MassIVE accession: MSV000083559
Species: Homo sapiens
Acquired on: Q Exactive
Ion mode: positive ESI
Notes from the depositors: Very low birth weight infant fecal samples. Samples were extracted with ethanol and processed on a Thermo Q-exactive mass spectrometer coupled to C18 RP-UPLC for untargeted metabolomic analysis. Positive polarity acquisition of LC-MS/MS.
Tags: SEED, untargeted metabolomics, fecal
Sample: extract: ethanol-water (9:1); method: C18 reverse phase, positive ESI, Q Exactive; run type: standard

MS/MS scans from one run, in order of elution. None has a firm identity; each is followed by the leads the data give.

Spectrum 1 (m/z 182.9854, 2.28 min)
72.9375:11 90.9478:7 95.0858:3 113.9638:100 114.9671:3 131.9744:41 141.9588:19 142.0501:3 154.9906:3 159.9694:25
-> Reads as inorganic or metal-containing ion. Estimated probability 0.80.

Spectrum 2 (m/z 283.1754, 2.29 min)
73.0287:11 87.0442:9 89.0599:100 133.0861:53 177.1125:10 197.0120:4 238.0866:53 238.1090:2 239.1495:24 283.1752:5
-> Likely Hexaethylene glycol, OCCOCCOCCOCCOCCOCCO (C12H26O7, [M+H]+). Likely class: Organooxygen compounds. Estimated probability 0.85.
Candidates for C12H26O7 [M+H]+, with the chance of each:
Hexaethylene glycol, OCCOCCOCCOCCOCCOCCO: 85%
other: 15%

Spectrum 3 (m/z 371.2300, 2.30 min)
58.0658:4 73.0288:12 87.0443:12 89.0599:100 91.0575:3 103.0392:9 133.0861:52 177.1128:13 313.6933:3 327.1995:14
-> [M+H]+ of C16H34O9; best candidate, uncertain: Octaethylene glycol, OCCOCCOCCOCCOCCOCCOCCOCCO. Estimated probability 0.65.
Candidates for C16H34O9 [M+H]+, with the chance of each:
Octaethylene glycol, OCCOCCOCCOCCOCCOCCOCCOCCO: 65%
other: 35%

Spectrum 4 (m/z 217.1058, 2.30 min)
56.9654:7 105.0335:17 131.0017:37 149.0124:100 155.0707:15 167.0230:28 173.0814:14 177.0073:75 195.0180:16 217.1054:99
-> Best ion formula, uncertain: C9H14N4NaO+. This scan alone may not settle the call. Much of the strong signal is not assigned to this ion.

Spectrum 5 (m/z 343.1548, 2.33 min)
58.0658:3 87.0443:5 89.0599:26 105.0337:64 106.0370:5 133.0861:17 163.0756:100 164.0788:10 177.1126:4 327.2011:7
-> [M+H]+ of C20H22O5; best candidate, uncertain: Di(propylene glycol) dibenzoate, CC(COCC(C)OC(=O)c1ccccc1)OC(=O)c1ccccc1. Likely class: Benzene and substituted derivatives. Estimated probability 0.59.
Candidates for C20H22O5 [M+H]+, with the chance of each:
Di(propylene glycol) dibenzoate, CC(COCC(C)OC(=O)c1ccccc1)OC(=O)c1ccccc1: 59%
2-(2-benzoyloxypropoxy)propyl benzoate, CC(COC(=O)c1ccccc1)OCC(C)OC(=O)c1ccccc1: 11%
3-(3-benzoyloxypropoxy)propyl benzoate, O=C(OCCCOCCCOC(=O)c1ccccc1)c1ccccc1: 10%
2-(1-benzoyloxypropan-2-yloxy)propyl benzoate, CC(COC(=O)c1ccccc1)OC(C)COC(=O)c1ccccc1: 9%
other: 11%

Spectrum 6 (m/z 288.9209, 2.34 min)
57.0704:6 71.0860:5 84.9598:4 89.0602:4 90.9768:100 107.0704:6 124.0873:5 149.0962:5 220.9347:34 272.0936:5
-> Reads as inorganic or metal-containing ion. Estimated probability 0.80.

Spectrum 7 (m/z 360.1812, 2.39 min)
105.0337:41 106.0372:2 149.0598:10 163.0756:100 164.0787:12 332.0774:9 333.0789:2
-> [M+NH4]+ of C20H22O5; best candidate, uncertain: Di(propylene glycol) dibenzoate, CC(COCC(C)OC(=O)c1ccccc1)OC(=O)c1ccccc1. Likely class: Benzene and substituted derivatives. Estimated probability 0.62.
Candidates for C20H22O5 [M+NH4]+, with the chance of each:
Di(propylene glycol) dibenzoate, CC(COCC(C)OC(=O)c1ccccc1)OC(=O)c1ccccc1: 62%
2-(2-benzoyloxypropoxy)propyl benzoate, CC(COC(=O)c1ccccc1)OCC(C)OC(=O)c1ccccc1: 14%
2-(1-benzoyloxypropan-2-yloxy)propyl benzoate, CC(COC(=O)c1ccccc1)OC(C)COC(=O)c1ccccc1: 6%
3-(3-benzoyloxypropoxy)propyl benzoate, O=C(OCCCOCCCOC(=O)c1ccccc1)c1ccccc1: 4%
other: 14%

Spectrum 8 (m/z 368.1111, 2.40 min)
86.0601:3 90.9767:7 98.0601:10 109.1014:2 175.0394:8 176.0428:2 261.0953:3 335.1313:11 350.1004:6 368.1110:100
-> Losses from the precursor: H2O to 350.1004. Best ion formula, uncertain: C18H19NNaO6+. This scan alone may not settle the call. Estimated probability 0.76.
